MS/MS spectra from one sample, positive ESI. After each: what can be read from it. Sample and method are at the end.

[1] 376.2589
strong (>30%): 376.2587 [C21H34N3O3+ precursor]
medium (5-30%): 293.1853 [C16H25N2O3+] 302.1860 [C17H24N3O2+]
weak (<5%): 57.0701 [C4H9+ (*C(C)(C)C)] 75.0259 135.1166 [C10H15+] 209.1283 [C11H17N2O2+] 210.1119 [C11H16NO3+] 219.1123 [C12H15N2O2+] 275.1753 [C16H23N2O2+ (*c1cc(NC(=O)C(C)(C)C)cc(NC(=O)C(C)(C)C)c1)] 292.2018 [C16H26N3O2+ (*Nc1cc(NC(=O)C(C)(C)C)cc(NC(=O)C(C)(C)C)c1)] 294.1888 303.1893 358.2474 [C21H32N3O2+] 372.7431
-> [M+H]+ of C21H33N3O3, probably CC(C)(C)C(=O)Nc1cc(NC(=O)C(C)(C)C)cc(NC(=O)C(C)(C)C)c1. Likely class: Benzene and substituted derivatives. RT 631 s.
Possible structures for C21H33N3O3 [M+H]+ (probability): CC(C)(C)C(=O)Nc1cc(NC(=O)C(C)(C)C)cc(NC(=O)C(C)(C)C)c1: 0.76 | something else: 0.24

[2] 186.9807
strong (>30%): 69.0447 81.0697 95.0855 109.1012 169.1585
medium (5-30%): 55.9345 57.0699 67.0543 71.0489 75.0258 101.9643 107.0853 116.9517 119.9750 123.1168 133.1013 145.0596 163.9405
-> No confident formula. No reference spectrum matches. RT 595 s.

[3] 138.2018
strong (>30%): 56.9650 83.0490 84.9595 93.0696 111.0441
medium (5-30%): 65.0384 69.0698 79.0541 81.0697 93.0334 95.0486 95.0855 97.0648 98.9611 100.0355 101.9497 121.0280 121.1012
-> No confident formula. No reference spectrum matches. RT 156 s.

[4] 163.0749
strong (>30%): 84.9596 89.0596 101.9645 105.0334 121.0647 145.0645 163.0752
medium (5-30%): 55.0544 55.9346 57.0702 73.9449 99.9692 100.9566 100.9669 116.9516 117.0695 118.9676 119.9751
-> C10H11O2+; most likely C10H10O2 as [M+H]+. No structure assigned. RT 156 s.

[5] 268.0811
strong (>30%): 223.0233 [C10H7O6+]
medium (5-30%): 77.9940 98.9841 159.1782 177.0886 179.0336 [C9H7O4+] 194.0595 195.1010
weak (<5%): 64.9822
-> C12H14NO6+; most likely C12H10O6 as [M+NH4]+. No structure assigned. RT 580 s.

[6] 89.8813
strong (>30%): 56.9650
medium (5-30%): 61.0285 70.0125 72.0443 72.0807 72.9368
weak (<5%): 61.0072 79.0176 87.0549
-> No confident formula. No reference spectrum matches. RT 149 s.

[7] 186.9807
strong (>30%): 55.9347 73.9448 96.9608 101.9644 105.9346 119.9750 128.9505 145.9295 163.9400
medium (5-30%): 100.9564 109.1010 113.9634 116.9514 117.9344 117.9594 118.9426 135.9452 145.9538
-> Likely inorganic or metal-containing ion. RT 406 s.

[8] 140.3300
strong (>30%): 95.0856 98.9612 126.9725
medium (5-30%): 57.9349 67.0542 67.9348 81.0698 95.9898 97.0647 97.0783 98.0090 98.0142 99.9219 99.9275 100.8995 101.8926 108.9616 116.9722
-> No confident formula. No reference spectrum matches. RT 149 s.

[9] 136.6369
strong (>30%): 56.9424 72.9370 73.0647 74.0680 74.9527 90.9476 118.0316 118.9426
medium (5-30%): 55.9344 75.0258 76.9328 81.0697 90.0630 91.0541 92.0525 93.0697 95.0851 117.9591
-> No confident formula. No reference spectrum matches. RT 157 s.

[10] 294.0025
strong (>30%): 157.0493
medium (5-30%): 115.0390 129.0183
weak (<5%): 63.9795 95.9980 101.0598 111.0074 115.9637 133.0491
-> Low-mass fragments fit 129.0183 C5H5O4+, 115.0390 C5H7O3+. No confident formula. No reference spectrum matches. RT 97 s.

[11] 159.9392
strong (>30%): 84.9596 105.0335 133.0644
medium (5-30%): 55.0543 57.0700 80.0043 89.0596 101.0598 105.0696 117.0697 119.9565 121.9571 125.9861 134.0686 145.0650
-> No confident formula. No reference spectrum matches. RT 551 s.

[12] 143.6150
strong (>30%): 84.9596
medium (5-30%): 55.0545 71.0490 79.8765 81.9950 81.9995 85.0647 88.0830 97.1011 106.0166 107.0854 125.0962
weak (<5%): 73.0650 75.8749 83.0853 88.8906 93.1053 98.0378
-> No confident formula. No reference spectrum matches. RT 149 s.

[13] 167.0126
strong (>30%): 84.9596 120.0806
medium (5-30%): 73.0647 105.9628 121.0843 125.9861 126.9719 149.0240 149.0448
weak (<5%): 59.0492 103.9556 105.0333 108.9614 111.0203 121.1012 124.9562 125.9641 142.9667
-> No confident formula. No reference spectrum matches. RT 116 s.

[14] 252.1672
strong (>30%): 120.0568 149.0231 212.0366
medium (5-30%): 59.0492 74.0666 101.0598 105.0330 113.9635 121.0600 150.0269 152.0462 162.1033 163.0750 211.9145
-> Low-mass fragments fit 101.0598 C5H9O2+, 59.0492 C3H7O+. No confident formula. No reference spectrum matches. RT 49 s.

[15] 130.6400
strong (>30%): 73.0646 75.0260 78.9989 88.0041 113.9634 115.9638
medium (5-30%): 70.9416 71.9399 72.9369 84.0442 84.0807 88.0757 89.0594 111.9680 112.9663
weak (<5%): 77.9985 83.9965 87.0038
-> No confident formula. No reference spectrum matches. RT 147 s.

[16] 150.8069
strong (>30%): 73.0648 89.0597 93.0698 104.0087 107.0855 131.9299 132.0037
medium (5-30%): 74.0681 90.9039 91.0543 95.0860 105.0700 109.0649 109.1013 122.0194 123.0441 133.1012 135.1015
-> No confident formula. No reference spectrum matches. RT 148 s.

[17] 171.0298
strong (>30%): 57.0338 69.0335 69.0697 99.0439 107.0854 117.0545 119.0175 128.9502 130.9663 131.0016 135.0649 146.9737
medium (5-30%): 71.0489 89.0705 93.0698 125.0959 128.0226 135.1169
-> Low-mass fragments fit 99.0439 C5H7O2+, 69.0335 C4H5O+, 57.0338 C3H5O+. No confident formula. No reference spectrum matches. RT 85 s.

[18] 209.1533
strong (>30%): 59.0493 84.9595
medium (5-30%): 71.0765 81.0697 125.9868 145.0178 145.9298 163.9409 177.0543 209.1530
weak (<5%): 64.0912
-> Best ion formula, uncertain: C13H21O2+. Another ion of the same compound would help confirm this. Some main peaks are unassigned, so the spectrum may be mixed. RT 238 s.

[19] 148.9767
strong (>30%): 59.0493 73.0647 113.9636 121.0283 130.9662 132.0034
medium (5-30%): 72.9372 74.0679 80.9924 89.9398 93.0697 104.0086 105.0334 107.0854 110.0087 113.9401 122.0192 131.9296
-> Precursor loses H2O to 130.9662, H2O + NH3 to 113.9401. No confident formula. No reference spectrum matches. RT 50 s.

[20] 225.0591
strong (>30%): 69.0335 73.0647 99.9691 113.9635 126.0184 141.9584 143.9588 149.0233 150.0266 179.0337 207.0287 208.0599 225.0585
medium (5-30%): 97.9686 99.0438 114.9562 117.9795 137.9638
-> Best ion formula, uncertain: C10H10NO5+. The selected precursor is its M+1 isotope peak. RT 460 s.

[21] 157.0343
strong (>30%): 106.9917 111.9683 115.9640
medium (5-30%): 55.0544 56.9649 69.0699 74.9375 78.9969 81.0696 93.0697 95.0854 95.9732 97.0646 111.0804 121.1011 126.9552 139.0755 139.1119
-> No confident formula. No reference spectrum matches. RT 160 s.

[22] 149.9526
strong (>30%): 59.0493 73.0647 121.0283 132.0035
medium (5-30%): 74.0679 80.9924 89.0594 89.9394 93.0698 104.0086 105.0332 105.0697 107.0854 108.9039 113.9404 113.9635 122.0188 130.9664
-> No confident formula. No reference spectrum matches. RT 122 s.

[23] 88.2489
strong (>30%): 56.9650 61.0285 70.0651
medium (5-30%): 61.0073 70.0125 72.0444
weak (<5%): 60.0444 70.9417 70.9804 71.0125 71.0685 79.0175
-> No confident formula. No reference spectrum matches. RT 149 s.

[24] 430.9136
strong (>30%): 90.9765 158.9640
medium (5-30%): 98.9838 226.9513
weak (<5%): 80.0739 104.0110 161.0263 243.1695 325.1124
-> Reads as salt cluster ion (C6H6O12Na7+). RT 67 s.

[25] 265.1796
strong (>30%): 177.0904 [C11H13O2+]
medium (5-30%): 51.0296 79.9281 101.0596 [C5H9O2+] 251.7550
-> Best ion formula, uncertain: C16H25O3+. RT 533 s.

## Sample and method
Organisms in the study include: Aspergillaceae sp., Meruliaceae sp.
MS platform: Q Exactive Plus
Study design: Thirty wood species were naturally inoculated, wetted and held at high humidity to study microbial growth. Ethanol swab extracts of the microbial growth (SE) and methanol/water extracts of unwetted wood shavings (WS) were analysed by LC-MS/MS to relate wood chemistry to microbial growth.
Method: reverse phase LC-MS/MS, Q Exactive Plus
Material: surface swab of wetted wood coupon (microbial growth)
Extract: ethanol swab extract
Dataset: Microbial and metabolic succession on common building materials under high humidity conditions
